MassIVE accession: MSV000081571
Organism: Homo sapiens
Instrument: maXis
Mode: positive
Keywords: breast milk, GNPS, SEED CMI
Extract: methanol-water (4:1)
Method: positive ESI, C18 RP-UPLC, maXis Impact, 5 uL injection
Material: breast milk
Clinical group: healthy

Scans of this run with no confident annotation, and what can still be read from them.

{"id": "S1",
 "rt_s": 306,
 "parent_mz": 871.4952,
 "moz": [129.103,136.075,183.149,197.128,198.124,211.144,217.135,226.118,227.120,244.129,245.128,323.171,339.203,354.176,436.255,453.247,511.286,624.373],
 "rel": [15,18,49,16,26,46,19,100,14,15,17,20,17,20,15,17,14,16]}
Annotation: Low-mass fragments fit 129.103 C6H13N2O+. No formula scored well. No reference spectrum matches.

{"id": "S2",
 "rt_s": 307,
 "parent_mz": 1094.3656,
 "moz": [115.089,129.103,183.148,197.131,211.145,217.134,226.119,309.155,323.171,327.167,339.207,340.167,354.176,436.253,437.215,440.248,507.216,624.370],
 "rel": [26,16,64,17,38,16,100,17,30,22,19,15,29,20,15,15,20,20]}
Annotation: Low-mass fragments fit 129.103 C6H13N2O+. No formula scored well. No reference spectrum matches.

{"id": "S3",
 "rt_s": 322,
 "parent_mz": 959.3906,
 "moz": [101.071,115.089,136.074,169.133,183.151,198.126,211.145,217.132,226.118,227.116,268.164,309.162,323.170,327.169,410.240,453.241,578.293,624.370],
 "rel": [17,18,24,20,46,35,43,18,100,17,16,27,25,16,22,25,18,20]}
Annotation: Low-mass fragments fit 101.071 C4H9N2O+. No formula scored well. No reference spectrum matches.

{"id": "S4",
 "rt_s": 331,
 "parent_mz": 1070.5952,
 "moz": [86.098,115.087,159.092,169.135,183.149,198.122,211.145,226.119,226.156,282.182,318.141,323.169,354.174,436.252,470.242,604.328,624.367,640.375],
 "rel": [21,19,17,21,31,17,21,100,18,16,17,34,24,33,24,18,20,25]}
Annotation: Low-mass fragments fit 159.092 C10H11N2+, 115.087 C5H11N2O+. Often a marker: 159.092 (tryptophan immonium); isomers are possible. No formula scored well. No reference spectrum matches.

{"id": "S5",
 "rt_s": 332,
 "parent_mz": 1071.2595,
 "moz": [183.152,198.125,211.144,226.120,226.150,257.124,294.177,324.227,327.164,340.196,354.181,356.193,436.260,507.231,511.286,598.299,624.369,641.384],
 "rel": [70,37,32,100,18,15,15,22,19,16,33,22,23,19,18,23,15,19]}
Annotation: No formula scored well. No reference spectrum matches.
